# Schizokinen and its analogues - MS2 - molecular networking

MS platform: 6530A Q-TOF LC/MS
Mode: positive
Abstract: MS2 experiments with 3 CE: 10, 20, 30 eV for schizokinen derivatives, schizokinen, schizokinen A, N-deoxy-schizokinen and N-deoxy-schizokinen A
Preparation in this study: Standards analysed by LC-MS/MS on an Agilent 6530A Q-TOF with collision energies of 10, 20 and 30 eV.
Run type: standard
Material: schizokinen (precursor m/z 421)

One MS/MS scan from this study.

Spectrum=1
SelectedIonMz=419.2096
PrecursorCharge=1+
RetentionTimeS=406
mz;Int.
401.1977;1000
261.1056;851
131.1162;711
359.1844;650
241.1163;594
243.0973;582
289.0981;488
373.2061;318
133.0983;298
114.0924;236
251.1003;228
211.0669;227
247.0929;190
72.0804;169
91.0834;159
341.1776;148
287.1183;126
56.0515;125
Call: Losses from the precursor: H2O to 401.1977. Low-mass fragments fit 72.0804 C4H10N+. Formula: undetermined. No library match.
